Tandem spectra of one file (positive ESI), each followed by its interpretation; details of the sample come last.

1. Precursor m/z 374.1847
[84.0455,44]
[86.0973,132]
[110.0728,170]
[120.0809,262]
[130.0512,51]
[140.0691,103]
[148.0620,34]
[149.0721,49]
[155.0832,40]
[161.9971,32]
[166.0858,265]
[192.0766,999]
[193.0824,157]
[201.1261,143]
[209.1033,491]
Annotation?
Low-mass fragments fit 120.0809 C8H10N+, 86.0973 C5H12N+. Often a marker: 120.0809 (phenylalanine immonium); isomers are possible. Elutes at 36 s.

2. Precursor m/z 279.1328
[88.0761,728] <C4H10NO+>
[89.0611,178]
[91.0551,59] <C7H7+>
[107.0708,243] <C4H11O3+>
[110.0720,40]
[111.0453,53] <C6H7O2+>
[116.0708,816] <C5H10NO2+>
[117.0752,47]
[120.0814,72] <C8H10N+>
[128.0723,117]
[136.0757,931] <C8H10NO+>
[147.0571,116]
[149.0233,418] <C8H5O3+>
[155.0720,121]
[173.0810,329]
[175.0504,200] <C9H7N2O2+>
[177.1035,37]
[192.0790,117] <C11H12O3+•>
[193.1001,491]
[200.9212,103]
[217.1084,47]
[219.0763,999] <C11H11N2O3+>
[228.9166,54]
[237.0864,378] <C11H13N2O4+>
[238.0302,55]
[245.1896,38]
[251.1627,183]
[261.1374,49]
Annotation?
Likely tyrosyl-proline, NC(Cc1ccc(O)cc1)C(=O)N1CCCC1C(=O)O or a close isomer (C14H18N2O4, [M+H]+). Estimated probability 0.77. Elutes at 47 s.
Possible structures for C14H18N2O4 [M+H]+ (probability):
- tyrosyl-proline, NC(Cc1ccc(O)cc1)C(=O)N1CCCC1C(=O)O (0.41)
- other (0.59)

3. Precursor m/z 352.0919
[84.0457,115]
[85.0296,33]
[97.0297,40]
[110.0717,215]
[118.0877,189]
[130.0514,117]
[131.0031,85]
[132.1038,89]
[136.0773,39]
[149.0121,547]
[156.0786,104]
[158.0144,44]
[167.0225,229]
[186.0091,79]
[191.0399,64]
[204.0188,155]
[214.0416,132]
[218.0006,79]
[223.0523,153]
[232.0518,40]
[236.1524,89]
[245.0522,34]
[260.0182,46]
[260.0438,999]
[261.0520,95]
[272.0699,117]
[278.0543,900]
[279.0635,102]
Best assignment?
Mass differences fit C8H13NO5 to 149.0121. Low-mass fragments fit 118.0877 C5H12NO2+, 84.0457 C4H6NO+. Tentative formulas, best first: C14H20NNaO6P+ 0.11. Elutes at 24 s.

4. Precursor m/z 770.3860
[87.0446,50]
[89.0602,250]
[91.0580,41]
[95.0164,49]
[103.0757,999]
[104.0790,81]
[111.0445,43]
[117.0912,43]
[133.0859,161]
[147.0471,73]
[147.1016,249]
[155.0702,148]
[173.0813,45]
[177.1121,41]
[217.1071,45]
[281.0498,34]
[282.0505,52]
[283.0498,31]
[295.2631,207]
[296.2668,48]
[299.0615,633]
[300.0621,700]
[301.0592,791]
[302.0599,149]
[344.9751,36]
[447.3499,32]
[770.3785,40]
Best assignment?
Low-mass fragments fit 89.0602 C4H9O2+, 87.0446 C4H7O2+. Often a marker: 89.0602 (polyethylene glycol unit); isomers are possible. Elutes at 463 s.

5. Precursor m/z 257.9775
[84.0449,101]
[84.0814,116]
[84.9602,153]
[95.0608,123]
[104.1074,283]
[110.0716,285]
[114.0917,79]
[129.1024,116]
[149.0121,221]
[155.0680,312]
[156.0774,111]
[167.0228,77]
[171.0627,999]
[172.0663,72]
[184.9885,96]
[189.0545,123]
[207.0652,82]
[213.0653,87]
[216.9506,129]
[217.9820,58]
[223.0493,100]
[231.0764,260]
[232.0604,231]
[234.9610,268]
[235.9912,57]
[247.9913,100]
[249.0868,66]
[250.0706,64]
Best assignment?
Unknown. Elutes at 18 s.

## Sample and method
Organism: Homo sapiens
Acquired on: Q Exactive
Preparation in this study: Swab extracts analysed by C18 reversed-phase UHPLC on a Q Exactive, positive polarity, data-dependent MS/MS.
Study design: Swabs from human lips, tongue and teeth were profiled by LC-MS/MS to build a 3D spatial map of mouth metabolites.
Method: C18 RP-UHPLC, Q Exactive, positive mode
Material: mouth swab
Dataset: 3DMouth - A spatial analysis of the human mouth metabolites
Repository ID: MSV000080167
